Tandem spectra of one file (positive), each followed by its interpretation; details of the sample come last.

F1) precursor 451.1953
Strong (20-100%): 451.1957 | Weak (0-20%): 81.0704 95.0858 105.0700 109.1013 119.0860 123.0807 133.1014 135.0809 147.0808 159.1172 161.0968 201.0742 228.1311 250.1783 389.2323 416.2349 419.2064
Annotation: By mass alone: 159.1172 C12H15+, 135.0809 C9H11O+, 133.1014 C10H13+, 123.0807 C8H11O+, 119.0860 C9H11+, 109.1013 C8H13+, 105.0700 C8H9+, 95.0858 C7H11+, 81.0704 C6H9+. Elutes at 8.8 min.

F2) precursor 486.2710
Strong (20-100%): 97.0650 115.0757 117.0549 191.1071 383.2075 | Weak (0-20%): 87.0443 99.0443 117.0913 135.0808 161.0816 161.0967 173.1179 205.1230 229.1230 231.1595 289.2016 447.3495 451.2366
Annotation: By mass alone: 173.1179 C9H17O3+, 161.0816 C7H13O4+, 135.0808 C9H11O+, 117.0913 C6H13O2+, 117.0549 C5H9O3+, 115.0757 C6H11O2+, 97.0650 C6H9O+, 87.0443 C4H7O2+. Elutes at 8.8 min.

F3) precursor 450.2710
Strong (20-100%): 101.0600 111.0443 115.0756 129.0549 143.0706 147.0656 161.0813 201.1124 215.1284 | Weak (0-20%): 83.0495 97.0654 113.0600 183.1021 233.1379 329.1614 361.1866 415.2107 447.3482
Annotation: By mass alone: 161.0813 C7H13O4+, 147.0656 C6H11O4+, 143.0706 C7H11O3+, 129.0549 C6H9O3+, 115.0756 C6H11O2+, 111.0443 C6H7O2+, 101.0600 C5H9O2+, 83.0495 C5H7O+. Elutes at 8.8 min.

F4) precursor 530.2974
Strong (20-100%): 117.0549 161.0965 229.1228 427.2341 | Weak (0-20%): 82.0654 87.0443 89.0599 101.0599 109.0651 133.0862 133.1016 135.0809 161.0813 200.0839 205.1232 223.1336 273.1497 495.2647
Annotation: By mass alone: 161.0813 C7H13O4+, 135.0809 C9H11O+, 133.1016 C10H13+, 133.0862 C6H13O3+, 117.0549 C5H9O3+, 109.0651 C7H9O+, 101.0599 C5H9O2+, 89.0599 C4H9O2+, 87.0443 C4H7O2+, 82.0654 C5H8N+. Elutes at 8.8 min.

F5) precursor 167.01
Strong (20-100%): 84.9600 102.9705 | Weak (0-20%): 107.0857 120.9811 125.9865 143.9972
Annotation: Likely calcium adduct ion: CaC3H8N2O2Na+. Elutes at 8.7 min.

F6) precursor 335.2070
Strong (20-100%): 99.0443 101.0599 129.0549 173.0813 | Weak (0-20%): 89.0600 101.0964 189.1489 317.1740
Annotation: By mass alone: 173.0813 C8H13O4+, 129.0549 C6H9O3+, 101.0964 C6H13O+, 101.0599 C5H9O2+, 99.0443 C5H7O2+. Elutes at 8.7 min.

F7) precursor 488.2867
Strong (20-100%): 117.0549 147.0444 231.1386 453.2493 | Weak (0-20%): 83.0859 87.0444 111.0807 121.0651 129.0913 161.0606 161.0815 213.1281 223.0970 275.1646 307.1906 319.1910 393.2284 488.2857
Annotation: By mass alone: 161.0815 C7H13O4+, 129.0913 C7H13O2+, 121.0651 C8H9O+, 117.0549 C5H9O3+, 83.0859 C6H11+. Elutes at 8.8 min.

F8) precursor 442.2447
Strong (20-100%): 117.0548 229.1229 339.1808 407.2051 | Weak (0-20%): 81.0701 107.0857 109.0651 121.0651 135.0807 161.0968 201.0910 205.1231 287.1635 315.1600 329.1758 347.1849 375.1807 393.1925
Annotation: By mass alone: 135.0807 C9H11O+, 121.0651 C8H9O+, 117.0548 C5H9O3+, 109.0651 C7H9O+, 107.0857 C8H11+, 81.0701 C6H9+. Elutes at 8.8 min.

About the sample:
Source given for the study: environmental samples
Instrument: Q Exactive
Material: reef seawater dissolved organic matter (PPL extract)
Setting: coral reef, Moorea
Extract: solid-phase extraction (PPL)
Title: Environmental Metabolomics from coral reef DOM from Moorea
